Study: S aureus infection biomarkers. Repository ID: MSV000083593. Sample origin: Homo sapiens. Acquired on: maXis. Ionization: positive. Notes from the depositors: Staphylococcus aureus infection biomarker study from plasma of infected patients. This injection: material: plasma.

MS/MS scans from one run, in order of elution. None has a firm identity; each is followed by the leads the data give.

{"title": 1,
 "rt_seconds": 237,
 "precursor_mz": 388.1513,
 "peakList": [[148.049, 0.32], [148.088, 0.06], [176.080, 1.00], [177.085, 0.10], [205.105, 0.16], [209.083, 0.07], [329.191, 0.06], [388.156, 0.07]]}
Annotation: Assigned ions: 176.080 C9H10N3O+, 148.049 C7H6N3O+. Tentatively 4'-hydroxytrazodone, O=c1n(CCCN2CCN(c3ccc(O)c(Cl)c3)CC2)nc2ccccn12 or a related isomer (C19H22ClN5O2, [M+H]+). Likely class: Diazinanes.
Possible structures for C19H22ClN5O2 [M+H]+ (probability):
  4'-hydroxytrazodone, O=c1n(CCCN2CCN(c3ccc(O)c(Cl)c3)CC2)nc2ccccn12: 0.41
  O=c1n(CCC[N+]2([O-])CCN(c3cccc(Cl)c3)CC2)nc2ccccn12: 0.04
  not listed: 0.55

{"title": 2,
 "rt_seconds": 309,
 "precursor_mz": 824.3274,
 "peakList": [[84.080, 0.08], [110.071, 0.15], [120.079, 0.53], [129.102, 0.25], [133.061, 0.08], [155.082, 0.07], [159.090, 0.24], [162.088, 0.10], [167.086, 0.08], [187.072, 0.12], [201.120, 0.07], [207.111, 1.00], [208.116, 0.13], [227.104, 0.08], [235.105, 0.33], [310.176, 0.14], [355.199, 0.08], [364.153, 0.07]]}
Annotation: By mass alone: 84.080 C5H10N+.

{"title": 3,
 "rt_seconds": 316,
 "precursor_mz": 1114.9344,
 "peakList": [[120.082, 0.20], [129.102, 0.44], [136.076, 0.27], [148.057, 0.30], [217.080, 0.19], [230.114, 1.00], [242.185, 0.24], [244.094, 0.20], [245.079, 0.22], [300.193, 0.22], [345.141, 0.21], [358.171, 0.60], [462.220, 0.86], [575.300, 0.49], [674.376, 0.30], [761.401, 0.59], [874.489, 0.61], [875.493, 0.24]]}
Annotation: By mass alone: 136.076 C8H10NO+, 129.102 C6H13N2O+. Often a marker: 136.076 (tyrosine immonium); isomers are possible.

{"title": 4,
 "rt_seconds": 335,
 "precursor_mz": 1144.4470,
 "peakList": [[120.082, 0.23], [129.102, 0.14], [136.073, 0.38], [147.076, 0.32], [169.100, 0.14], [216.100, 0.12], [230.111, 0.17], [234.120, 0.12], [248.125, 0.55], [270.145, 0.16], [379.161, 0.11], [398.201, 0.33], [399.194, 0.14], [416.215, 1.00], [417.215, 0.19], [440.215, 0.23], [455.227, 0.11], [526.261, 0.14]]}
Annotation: By mass alone: 169.100 C13H13+, 129.102 C6H13N2O+.

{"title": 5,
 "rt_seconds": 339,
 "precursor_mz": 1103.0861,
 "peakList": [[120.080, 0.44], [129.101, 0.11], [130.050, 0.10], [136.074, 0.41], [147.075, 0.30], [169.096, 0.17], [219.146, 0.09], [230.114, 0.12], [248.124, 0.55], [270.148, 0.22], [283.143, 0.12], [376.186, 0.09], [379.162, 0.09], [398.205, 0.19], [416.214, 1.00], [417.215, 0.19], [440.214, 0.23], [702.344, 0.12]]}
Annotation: By mass alone: 120.080 C8H10N+. Often a marker: 120.080 (phenylalanine immonium); isomers are possible.

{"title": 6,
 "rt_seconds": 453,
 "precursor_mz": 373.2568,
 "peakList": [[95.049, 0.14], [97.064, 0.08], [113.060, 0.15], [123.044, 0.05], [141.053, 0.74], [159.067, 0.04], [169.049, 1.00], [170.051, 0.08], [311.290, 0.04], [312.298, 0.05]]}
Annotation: Main product ions: 169.049 C8H9O4+, 141.053 C7H9O3+, 113.060 C6H9O2+. Ion formula probably C20H37O6+.

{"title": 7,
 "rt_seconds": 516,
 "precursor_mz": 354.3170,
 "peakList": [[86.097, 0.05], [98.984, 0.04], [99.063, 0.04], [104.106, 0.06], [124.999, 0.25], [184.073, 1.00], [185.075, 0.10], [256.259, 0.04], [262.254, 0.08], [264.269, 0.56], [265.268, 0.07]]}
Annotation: By mass alone: 104.106 C5H14NO+, 86.097 C5H12N+.
